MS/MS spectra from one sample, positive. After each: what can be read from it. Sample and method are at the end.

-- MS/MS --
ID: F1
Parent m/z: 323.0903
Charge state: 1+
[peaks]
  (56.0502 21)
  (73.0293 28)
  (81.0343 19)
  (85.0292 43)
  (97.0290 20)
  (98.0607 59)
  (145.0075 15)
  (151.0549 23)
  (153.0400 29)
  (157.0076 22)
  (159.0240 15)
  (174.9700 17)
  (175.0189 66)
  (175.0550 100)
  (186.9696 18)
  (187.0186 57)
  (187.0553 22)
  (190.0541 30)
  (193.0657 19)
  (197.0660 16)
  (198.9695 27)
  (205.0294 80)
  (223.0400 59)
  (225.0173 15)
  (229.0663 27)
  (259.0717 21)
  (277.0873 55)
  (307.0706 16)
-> Reads as metal adduct ion. RT 200 s.

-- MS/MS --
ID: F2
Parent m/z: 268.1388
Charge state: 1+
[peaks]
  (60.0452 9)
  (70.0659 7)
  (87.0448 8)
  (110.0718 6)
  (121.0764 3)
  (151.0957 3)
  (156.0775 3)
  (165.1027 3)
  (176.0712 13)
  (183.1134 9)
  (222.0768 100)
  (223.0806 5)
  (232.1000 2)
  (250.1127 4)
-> Ion formula probably C10H22NO7+. This spectrum alone may not be enough to confirm it. Some main peaks are unassigned, so the spectrum may be mixed. RT 199 s.

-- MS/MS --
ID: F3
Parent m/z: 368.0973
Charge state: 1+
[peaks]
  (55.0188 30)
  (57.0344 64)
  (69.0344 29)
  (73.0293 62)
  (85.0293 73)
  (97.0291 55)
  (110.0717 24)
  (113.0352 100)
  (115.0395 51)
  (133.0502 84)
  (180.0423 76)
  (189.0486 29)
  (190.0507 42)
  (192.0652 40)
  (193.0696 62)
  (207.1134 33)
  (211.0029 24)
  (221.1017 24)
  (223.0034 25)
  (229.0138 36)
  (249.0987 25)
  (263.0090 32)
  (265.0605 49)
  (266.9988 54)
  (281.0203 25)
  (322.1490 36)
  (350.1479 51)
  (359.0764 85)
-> Ion formula probably C16H18NO9+. RT 201 s.

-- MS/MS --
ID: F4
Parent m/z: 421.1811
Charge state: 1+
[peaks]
  (81.0342 4) [C5H5O+]
  (84.0452 7) [C4H6NO+]
  (84.0815 6) [C5H10N+]
  (85.0291 3)
  (95.0498 4)
  (97.0290 3)
  (126.0554 7) [C6H8NO2+]
  (130.0502 5) [C5H8NO3+]
  (148.0609 3)
  (165.1027 5) [C9H13N2O+]
  (176.1076 5) [C11H14NO+]
  (192.0665 3)
  (192.1022 3)
  (211.1083 4) [C10H15N2O3+]
  (213.1239 16) [C10H17N2O3+]
  (237.0878 7)
  (241.0825 10) [C10H13N2O5+]
  (259.0929 10) [C10H15N2O6+]
  (259.1292 8) [C11H19N2O5+]
  (271.1284 3)
  (291.1346 12) [C15H19N2O4+]
  (293.1502 5) [C15H21N2O4+]
  (303.1346 4)
  (305.1506 21) [C16H21N2O4+]
  (321.1454 4) [C16H21N2O5+]
  (337.1400 100) [C16H21N2O6+ (CH8O4 lost)]
  (349.1401 10) [C17H21N2O6+ (H8O4 lost)]
  (367.1513 13) [C17H23N2O7+ (3 H2O lost)]
-> Ion C17H29N2O10+, likely [M+H]+ of C17H28N2O10; structure open. RT 200 s.

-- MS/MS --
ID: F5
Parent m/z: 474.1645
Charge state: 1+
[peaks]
  (70.0660 14) [C4H8N+]
  (73.0292 7) [C3H5O2+]
  (81.0342 23) [C5H5O+]
  (85.0291 19) [C4H5O2+]
  (88.0400 12) [C3H6NO2+]
  (97.0292 11) [C5H5O2+]
  (113.0351 6)
  (115.0395 6) [C5H7O3+]
  (127.0394 16) [C6H7O3+]
  (133.0322 8) [C5H9O2S+]
  (145.0499 14) [C6H9O4+]
  (150.0591 25) [C5H12NO2S+]
  (162.0586 10) [C6H12NO2S+]
  (212.0738 6)
  (220.0827 7) [C8H14NO6+]
  (220.9976 9) [C3H9O9S+]
  (228.0692 35) [C10H14NO3S+]
  (230.0855 12) [C10H16NO3S+]
  (248.0953 12) [C10H18NO4S+]
  (258.0808 17) [C11H16NO4S+]
  (276.0907 100) [C11H18NO5S+]
  (294.1016 50) [C11H20NO6S+]
  (342.1302 17)
  (348.1588 7)
  (410.1548 10)
  (430.1948 14) [C16H32NO12+ (CS lost)]
  (438.1505 6)
  (456.1592 19)
-> Ion C17H32NO12S+, likely [M+H]+ of C17H31NO12S; structure open. RT 199 s.

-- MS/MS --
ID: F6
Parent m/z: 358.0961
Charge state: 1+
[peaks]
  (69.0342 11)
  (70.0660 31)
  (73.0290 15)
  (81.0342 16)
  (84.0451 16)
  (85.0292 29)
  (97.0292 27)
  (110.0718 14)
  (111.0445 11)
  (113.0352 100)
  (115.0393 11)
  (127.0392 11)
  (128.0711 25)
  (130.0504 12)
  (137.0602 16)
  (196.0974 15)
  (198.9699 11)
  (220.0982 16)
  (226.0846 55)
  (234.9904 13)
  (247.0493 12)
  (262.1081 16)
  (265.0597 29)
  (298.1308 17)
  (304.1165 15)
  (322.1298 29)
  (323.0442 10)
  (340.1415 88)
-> Fragments with one fitting formula: 130.0504 C5H8NO3+, 128.0711 C6H10NO2+, 127.0392 C6H7O3+, 115.0393 C5H7O3+, 113.0352 C4H5N2O2+, 111.0445 C6H7O2+, 110.0718 C5H8N3+, 97.0292 C5H5O2+, 85.0292 C4H5O2+, 84.0451 C4H6NO+, 81.0342 C5H5O+, 73.0290 C3H5O2+, 70.0660 C4H8N+, 69.0342 C4H5O+. Formula: undetermined. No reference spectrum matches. RT 199 s.

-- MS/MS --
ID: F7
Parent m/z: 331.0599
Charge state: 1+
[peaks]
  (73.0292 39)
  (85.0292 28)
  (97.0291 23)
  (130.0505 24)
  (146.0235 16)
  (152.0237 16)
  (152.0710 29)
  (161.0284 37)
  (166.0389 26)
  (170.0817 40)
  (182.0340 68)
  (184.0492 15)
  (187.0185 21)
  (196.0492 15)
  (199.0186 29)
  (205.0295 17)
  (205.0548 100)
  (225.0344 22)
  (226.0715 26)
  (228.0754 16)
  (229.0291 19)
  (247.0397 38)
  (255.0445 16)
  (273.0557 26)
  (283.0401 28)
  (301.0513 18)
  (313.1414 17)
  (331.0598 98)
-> Reads as calcium adduct ion (CaC14H15N2O5+). RT 199 s.

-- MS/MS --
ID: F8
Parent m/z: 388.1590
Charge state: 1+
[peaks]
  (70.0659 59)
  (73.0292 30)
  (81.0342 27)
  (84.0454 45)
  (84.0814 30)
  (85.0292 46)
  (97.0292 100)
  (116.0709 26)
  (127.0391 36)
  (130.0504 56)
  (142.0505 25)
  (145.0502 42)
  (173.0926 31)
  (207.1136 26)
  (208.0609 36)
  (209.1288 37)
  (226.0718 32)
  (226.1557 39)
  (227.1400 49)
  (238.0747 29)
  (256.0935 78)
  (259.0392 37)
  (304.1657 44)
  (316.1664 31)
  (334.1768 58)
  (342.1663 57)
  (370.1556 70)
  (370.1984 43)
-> Fragments with one fitting formula: 173.0926 C7H13N2O3+, 145.0502 C6H9O4+, 142.0505 C6H8NO3+, 130.0504 C5H8NO3+, 127.0391 C6H7O3+, 116.0709 C5H10NO2+, 97.0292 C5H5O2+, 85.0292 C4H5O2+, 84.0814 C5H10N+, 81.0342 C5H5O+, 73.0292 C3H5O2+, 70.0659 C4H8N+. Formula: undetermined. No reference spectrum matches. RT 200 s.

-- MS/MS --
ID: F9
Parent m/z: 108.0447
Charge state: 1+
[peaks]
  (53.0395 28) [C4H5+ (C2HNO lost)]
  (55.0187 8) [C3H3O+ (C3H3N lost)]
  (68.0139 7) [C3H2NO+ (C3H4 lost)]
  (80.0503 22) [C5H6N+ (CO lost)]
  (81.0343 10) [C5H5O+ (HCN lost)]
  (96.0451 1)
  (108.0450 100) [precursor]
-> Ion formula probably C6H6NO+. RT 198 s.
Candidates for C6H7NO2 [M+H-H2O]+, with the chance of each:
3-amino-4-hydroxycyclohexa-2,5-dien-1-one, NC1=CC(=O)C=CC1O (0.17)
6-(hydroxymethyl)pyridin-3-ol, OCc1ccc(O)cn1 (0.07)
2-(hydroxymethyl)-3H-pyridin-4-one, O=C1C=CN=C(CO)C1 (0.05)
something else (0.71)

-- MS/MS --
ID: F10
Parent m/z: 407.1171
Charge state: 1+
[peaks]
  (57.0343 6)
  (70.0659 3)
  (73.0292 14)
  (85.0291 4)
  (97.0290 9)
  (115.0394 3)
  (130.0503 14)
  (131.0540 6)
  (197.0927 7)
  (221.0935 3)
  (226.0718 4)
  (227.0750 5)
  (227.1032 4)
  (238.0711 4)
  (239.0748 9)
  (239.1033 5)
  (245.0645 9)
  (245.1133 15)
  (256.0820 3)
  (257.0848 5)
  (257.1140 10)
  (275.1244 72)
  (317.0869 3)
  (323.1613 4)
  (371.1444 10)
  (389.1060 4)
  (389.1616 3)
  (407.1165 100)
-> Precursor loses C6H10O5 to 245.0645. Fragments with one fitting formula: 130.0503 C5H8NO3+, 97.0290 C5H5O2+, 85.0291 C4H5O2+, 73.0292 C3H5O2+. Formula: undetermined. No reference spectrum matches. RT 200 s.

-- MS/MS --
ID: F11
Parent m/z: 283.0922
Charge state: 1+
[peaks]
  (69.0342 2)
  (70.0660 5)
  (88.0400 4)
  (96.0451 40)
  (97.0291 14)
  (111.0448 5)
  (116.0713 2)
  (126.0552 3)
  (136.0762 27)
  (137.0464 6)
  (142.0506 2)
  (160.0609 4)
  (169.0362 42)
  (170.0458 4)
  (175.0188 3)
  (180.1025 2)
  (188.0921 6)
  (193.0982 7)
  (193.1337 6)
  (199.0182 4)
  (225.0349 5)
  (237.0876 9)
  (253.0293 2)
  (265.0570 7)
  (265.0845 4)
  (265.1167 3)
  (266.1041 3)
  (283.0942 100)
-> Precursor loses CH2O2 to 237.0876. Fragments with one fitting formula: 170.0458 C7H8NO4+, 142.0506 C6H8NO3+, 137.0464 C5H5N4O+, 136.0762 C8H10NO+, 126.0552 C6H8NO2+, 116.0713 C5H10NO2+, 111.0448 C6H7O2+, 97.0291 C5H5O2+, 96.0451 C5H6NO+, 88.0400 C3H6NO2+, 70.0660 C4H8N+, 69.0342 C4H5O+. Formula: undetermined. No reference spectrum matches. RT 201 s.

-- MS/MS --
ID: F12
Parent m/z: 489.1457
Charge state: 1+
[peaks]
  (70.0659 16) [C4H8N+]
  (72.0815 9) [C4H10N+]
  (73.0293 10) [C3H5O2+]
  (84.0448 8) [C4H6NO+]
  (84.0816 7) [C5H10N+]
  (85.0292 14) [C4H5O2+]
  (97.0292 10) [C5H5O2+]
  (102.0556 6) [C4H8NO2+]
  (110.0722 7) [C5H8N3+]
  (113.0352 100) [C4H5N2O2+]
  (116.0708 6) [C5H10NO2+]
  (128.0712 8) [C6H10NO2+]
  (130.0502 6) [C5H8NO3+]
  (133.0506 7)
  (156.0764 5)
  (186.0878 12) [C7H12N3O3+]
  (187.0717 14) [C7H11N2O4+]
  (204.0992 10) [C7H14N3O4+]
  (227.0692 8)
  (228.0225 6)
  (228.0487 5)
  (244.0933 8) [C9H14N3O5+]
  (256.1284 6)
  (261.1191 6)
  (266.0890 9) [C9H16NO8+]
  (309.1078 7)
  (327.1196 24) [C14H19N2O7+]
  (471.1824 11)
-> Ion formula probably C18H25N4O12+. RT 199 s.

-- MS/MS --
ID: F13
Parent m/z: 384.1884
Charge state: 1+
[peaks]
  (81.0342 12) [C5H5O+]
  (84.0452 21) [C4H6NO+]
  (84.0816 19) [C5H10N+]
  (85.0293 13) [C4H5O2+]
  (86.0973 14) [C5H12N+]
  (97.0292 47) [C5H5O2+]
  (109.0283 10) [C6H5O2+]
  (110.0720 69) [C5H8N3+]
  (127.0396 17) [C6H7O3+]
  (130.0498 10) [C5H8NO3+]
  (130.0859 11) [C6H12NO2+]
  (156.0774 19) [C6H10N3O2+]
  (162.0753 10)
  (166.0620 60) [C7H8N3O2+]
  (180.0647 12) [C7H8N4O2+•]
  (192.0667 17) [C10H10NO3+]
  (223.1567 24) [C11H19N4O+]
  (234.1237 28)
  (237.0880 15) [C11H13N2O4+]
  (251.1476 54)
  (252.1114 15) [C12H16N2O4+•]
  (253.0938 20) [C10H13N4O4+]
  (256.1295 20) [C11H18N3O4+]
  (271.1047 100) [C10H15N4O5+]
  (337.1013 13)
  (366.1297 25)
  (367.1123 22)
  (384.1837 18)
-> Ion formula probably C16H26N5O6+. RT 198 s.

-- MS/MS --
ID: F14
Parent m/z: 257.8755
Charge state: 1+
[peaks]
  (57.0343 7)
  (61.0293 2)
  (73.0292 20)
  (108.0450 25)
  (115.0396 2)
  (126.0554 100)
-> Formula: undetermined. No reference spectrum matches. RT 200 s.

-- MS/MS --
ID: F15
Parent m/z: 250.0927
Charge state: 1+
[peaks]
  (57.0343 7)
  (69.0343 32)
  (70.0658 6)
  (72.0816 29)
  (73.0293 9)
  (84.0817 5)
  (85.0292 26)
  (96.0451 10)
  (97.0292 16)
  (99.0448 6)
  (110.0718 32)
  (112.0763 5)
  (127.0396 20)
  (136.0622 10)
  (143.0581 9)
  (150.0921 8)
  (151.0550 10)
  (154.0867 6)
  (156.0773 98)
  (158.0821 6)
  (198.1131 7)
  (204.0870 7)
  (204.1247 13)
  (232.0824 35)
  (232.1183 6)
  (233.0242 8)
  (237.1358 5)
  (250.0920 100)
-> Precursor loses H2O to 232.0824. Fragments with one fitting formula: 158.0821 C7H12NO3+, 156.0773 C6H10N3O2+, 136.0622 C5H6N5+, 127.0396 C6H7O3+, 112.0763 C6H10NO+, 110.0718 C5H8N3+, 99.0448 C5H7O2+, 97.0292 C5H5O2+, 96.0451 C5H6NO+, 85.0292 C4H5O2+, 84.0817 C5H10N+, 72.0816 C4H10N+, 70.0658 C4H8N+, 69.0343 C4H5O+. Formula: undetermined. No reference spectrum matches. RT 201 s.

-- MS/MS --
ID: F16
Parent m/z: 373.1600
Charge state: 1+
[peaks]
  (70.0660 24) [C4H8N+]
  (72.0817 10) [C4H10N+]
  (81.0344 8) [C5H5O+]
  (84.0452 30) [C4H6NO+]
  (97.0290 11) [C5H5O2+]
  (102.0557 8) [C4H8NO2+]
  (128.0710 9) [C6H10NO2+]
  (129.0665 23) [C5H9N2O2+]
  (130.0503 8) [C5H8NO3+]
  (150.0919 96) [C9H12NO+]
  (154.0869 11) [C8H12NO2+]
  (180.1025 22) [C10H14NO2+]
  (182.1183 38) [C10H16NO2+]
  (195.0769 9) [C9H11N2O3+]
  (198.1129 31) [C10H16NO3+]
  (216.0879 14) [C9H14NO5+]
  (226.0716 22) [C10H12NO5+]
  (231.1112 14)
  (240.0992 9)
  (245.0776 11) [C9H13N2O6+]
  (274.0930 8) [C11H16NO7+ (C5H9NO lost)]
  (279.1343 9) [C14H19N2O4+ (C2H6O4 lost)]
  (307.1299 12) [C15H19N2O5+ (CH6O3 lost)]
  (325.1406 100) [C15H21N2O6+ (CH4O2 lost)]
  (337.1453 8)
  (355.1553 24)
  (356.1370 15)
  (373.1592 33) [precursor]
-> Ion formula probably C16H25N2O8+. RT 198 s.

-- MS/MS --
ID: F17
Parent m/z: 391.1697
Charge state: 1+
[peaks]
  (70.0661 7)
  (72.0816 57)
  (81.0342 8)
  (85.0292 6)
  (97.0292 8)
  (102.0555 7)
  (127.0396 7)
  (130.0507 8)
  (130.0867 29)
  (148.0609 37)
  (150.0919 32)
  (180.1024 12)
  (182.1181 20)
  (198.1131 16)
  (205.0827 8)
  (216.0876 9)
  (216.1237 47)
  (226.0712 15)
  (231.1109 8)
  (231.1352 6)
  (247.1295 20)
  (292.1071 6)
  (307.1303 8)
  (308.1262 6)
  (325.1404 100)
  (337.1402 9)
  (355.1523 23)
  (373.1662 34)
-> Fragments with one fitting formula: 150.0919 C9H12NO+, 130.0867 C6H12NO2+, 130.0507 C5H8NO3+, 127.0396 C6H7O3+, 102.0555 C4H8NO2+, 97.0292 C5H5O2+, 85.0292 C4H5O2+, 81.0342 C5H5O+, 72.0816 C4H10N+. Tentative formulas, best first: C16H27N2O9+ (score 0.08, explains 90%). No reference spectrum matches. RT 198 s.

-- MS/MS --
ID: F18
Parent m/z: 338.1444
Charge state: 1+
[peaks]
  (69.0343 6) [C4H5O+]
  (70.0660 20) [C4H8N+]
  (72.0816 20) [C4H10N+]
  (73.0293 11) [C3H5O2+]
  (73.0850 8)
  (81.0343 12) [C5H5O+]
  (84.0452 25) [C4H6NO+]
  (84.0816 13) [C5H10N+]
  (85.0292 17) [C4H5O2+]
  (97.0292 12) [C5H5O2+]
  (108.0448 8) [C6H6NO+]
  (110.0718 10)
  (126.0552 13) [C6H8NO2+]
  (127.0396 9) [C6H7O3+]
  (130.0504 99) [C5H8NO3+]
  (156.0777 9)
  (175.1226 10)
  (178.0865 17) [C10H12NO2+]
  (190.0311 8)
  (212.0448 8)
  (253.1177 9)
  (254.1231 68)
  (284.1333 19)
  (292.1378 22)
  (302.1423 17)
  (320.1340 26)
  (321.1550 8)
  (338.1464 100) [precursor]
-> Ion formula probably C13H24NO9+. This ion alone may not settle the call. RT 201 s.

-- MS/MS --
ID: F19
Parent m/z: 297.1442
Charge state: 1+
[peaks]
  (69.0344 13) [C4H5O+]
  (70.0660 17) [C4H8N+]
  (72.0815 8) [C4H10N+]
  (81.0343 10) [C5H5O+]
  (84.0454 13) [C4H6NO+]
  (84.0817 10) [C5H10N+]
  (85.0294 11) [C4H5O2+]
  (86.0973 20) [C5H12N+]
  (96.0452 10) [C5H6NO+]
  (97.0291 15) [C5H5O2+]
  (110.0719 9)
  (127.0400 10) [C6H7O3+]
  (136.0763 14) [C8H10NO+]
  (137.0462 12)
  (150.0550 12) [C8H8NO2+]
  (152.0576 12)
  (153.0415 31)
  (154.0868 8) [C8H12NO2+]
  (166.9822 8)
  (180.1017 19)
  (201.0873 8) [C8H13N2O4+ (C6H8O lost)]
  (202.0722 14) [C8H12NO5+ (C6H9N lost)]
  (242.9987 29)
  (253.1206 14)
  (261.0889 14)
  (279.0993 26)
  (279.1360 15) [C14H19N2O4+ (H2O lost)]
  (297.1463 100) [precursor]
-> Ion formula probably C14H21N2O5+. RT 198 s.

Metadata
Source given for the study: cereal vinegar sediment (food)
Acquired on: Q Exactive HF-X
Study design: Untargeted LC-MS/MS profiling of the metabolite composition of cereal vinegar sediment, a precipitate from traditional grain vinegar. Runs are replicate extracts of the same sediment in positive mode; the hepatoprotective mouse study is not part of these runs.
Sample metadata: extract: 80% methanol; method: positive mode, HSS T3, Q Exactive HF-X; material: cereal vinegar sediment
Dataset: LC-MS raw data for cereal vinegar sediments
